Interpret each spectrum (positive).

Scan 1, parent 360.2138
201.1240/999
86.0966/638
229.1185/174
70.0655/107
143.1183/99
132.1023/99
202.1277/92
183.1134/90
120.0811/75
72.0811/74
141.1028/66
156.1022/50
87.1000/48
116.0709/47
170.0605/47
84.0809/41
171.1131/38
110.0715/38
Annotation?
[M+H]+ of C16H29N3O6; a weak lead is Asp-Ile-Leu, CCC(C)C(NC(=O)C(N)CC(=O)O)C(=O)NC(CC(C)C)C(=O)O or something close to it. Likely class: Polypeptides. (p = 0.51). Observed at 2.7 min.
Fragment ions: 70.0655 C4H8N+ | 72.0811 C4H10N+ | 84.0809 C5H10N+ | 86.0966 C5H12N+ | 116.0709 C5H10NO2+ | 120.0811 C8H10N+ | 132.1023 C6H14NO2+ | 141.1028 C7H13N2O+ | 143.1183 C7H15N2O+ | 156.1022 C8H14NO2+ | 170.0605 C11H8NO+ | 183.1134 C9H15N2O2+ | 201.1240 C9H17N2O3+ | 229.1185 C10H17N2O4+

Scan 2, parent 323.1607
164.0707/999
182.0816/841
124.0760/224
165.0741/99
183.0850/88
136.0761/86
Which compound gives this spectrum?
Best ion formula, uncertain: C16H23N2O5+. (p = 0.51). Observed at 2.7 min.
Fragment ions: 124.0760 C7H10NO+ | 136.0761 C8H10NO+ | 164.0707 C9H10NO2+ | 182.0816 C9H12NO3+

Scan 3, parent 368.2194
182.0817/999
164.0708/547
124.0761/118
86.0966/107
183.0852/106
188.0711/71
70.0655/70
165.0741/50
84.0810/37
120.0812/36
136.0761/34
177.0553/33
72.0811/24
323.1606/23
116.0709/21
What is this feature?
Best ion formula, uncertain: C18H30N3O5+. Another ion of the same compound would help confirm this. (p = 0.81). Observed at 2.7 min.
Fragment ions: 70.0655 C4H8N+ | 86.0966 C5H12N+ | 124.0761 C7H10NO+ | 164.0708 C9H10NO2+ | 182.0817 C9H12NO3+ | 188.0711 C11H10NO2+

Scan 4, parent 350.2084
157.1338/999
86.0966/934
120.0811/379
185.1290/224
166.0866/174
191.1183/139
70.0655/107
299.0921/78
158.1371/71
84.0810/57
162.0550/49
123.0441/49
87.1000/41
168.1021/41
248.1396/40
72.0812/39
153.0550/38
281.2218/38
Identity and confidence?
[M+H]+ of C18H27N3O4; a weak lead is Ala-Leu-Phe, CC(C)CC(NC(=O)C(C)N)C(=O)NC(Cc1ccccc1)C(=O)O or something close to it. Likely class: Polypeptides. (p = 0.53). Observed at 2.7 min.
Structure candidates for C18H27N3O4 [M+H]+, most likely first: Ala-Leu-Phe, CC(C)CC(NC(=O)C(C)N)C(=O)NC(Cc1ccccc1)C(=O)O (40%) | Ala-Ile-Phe, CCC(C)C(NC(=O)C(C)N)C(=O)NC(Cc1ccccc1)C(=O)O (4%) | Ala-Phe-Leu, CC(C)CC(NC(=O)C(Cc1ccccc1)NC(=O)C(C)N)C(=O)O (3%) | none of these (53%)
Fragment ions: 70.0655 C4H8N+ | 84.0810 C5H10N+ | 86.0966 C5H12N+ | 120.0811 C8H10N+ | 123.0441 C7H7O2+ | 157.1338 C8H17N2O+ | 162.0550 C9H8NO2+ | 166.0866 C9H12NO2+ | 168.1021 C9H14NO2+ | 185.1290 C9H17N2O2+ | 191.1183 C11H15N2O+ | 248.1396 C13H18N3O2+

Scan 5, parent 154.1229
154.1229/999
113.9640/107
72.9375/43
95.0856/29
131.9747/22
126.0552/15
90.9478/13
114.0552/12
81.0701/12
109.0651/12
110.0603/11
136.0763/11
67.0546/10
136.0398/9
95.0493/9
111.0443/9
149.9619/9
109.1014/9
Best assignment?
Best ion formula, uncertain: C9H16NO+. Observed at 2.7 min.

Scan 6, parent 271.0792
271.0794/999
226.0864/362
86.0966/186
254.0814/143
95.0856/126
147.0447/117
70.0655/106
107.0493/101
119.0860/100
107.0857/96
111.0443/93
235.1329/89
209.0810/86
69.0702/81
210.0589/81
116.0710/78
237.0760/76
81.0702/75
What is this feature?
By mass alone: 119.0860 C9H11+, 116.0710 C5H10NO2+, 111.0443 C6H7O2+, 107.0857 C8H11+, 107.0493 C7H7O+, 81.0702 C6H9+, 70.0655 C4H8N+, 69.0702 C5H9+. Observed at 2.7 min.

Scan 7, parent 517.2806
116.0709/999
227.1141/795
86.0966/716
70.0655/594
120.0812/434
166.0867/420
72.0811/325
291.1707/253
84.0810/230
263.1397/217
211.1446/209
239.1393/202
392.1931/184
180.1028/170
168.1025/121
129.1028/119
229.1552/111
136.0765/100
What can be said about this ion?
Best ion formula, uncertain: C22H41N6O6S+. The call may need more than this one scan. (p = 0.63). Observed at 2.8 min.
Structure candidates for C22H40N6O6S [M+H]+, most likely first: CSCCC(NC(=O)C(C)N)C(=O)NC(C)C(=O)N1CCCC1C(=O)NC(CCCCN)C(=O)O (in silico) (11%) | none of these (89%)
Fragment ions: 70.0655 C4H8N+ | 72.0811 C4H10N+ | 84.0810 C5H10N+ | 86.0966 C5H12N+ | 116.0709 C5H10NO2+ | 120.0812 C8H10N+ | 129.1028 C6H13N2O+ | 136.0765 C8H10NO+ | 166.0867 C9H12NO2+ | 168.1025 C9H14NO2+ | 180.1028 C10H14NO2+ | 211.1446 C11H19N2O2+ | 227.1141 C9H15N4O3+ | 229.1552 C11H21N2O3+ | 239.1393 C12H19N2O3+ | 263.1397 C14H19N2O3+ | 291.1707 C16H23N2O3+

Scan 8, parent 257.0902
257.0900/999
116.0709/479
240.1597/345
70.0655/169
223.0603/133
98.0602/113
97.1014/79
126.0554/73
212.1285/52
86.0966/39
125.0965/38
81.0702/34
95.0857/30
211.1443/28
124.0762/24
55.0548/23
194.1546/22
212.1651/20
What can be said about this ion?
[M+Na]+ of C12H14N2O3; best candidate, uncertain: 4-(2-hydroxyethyl)-6,7-dimethyl-1H-quinoxaline-2,3-dione, Cc1cc2[nH]c(=O)c(=O)n(CCO)c2cc1C. Another ion of the same compound would help confirm this. (p = 0.51). Observed at 2.8 min.
Fragment ions: 55.0548 C4H7+ | 70.0655 C4H8N+ | 81.0702 C6H9+ | 95.0857 C7H11+ | 98.0602 C5H8NO+ | 116.0709 C5H10NO2+ | 124.0762 C7H10NO+ | 125.0965 C8H13O+ | 126.0554 C6H8NO2+ | 257.0900 precursor

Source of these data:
Species: Homo sapiens
MS platform: Q Exactive
Preparation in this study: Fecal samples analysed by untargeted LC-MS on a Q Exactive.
Material: feces
Clinical group: inflammatory bowel disease
Project: IBD Stool Samples Metabolomics
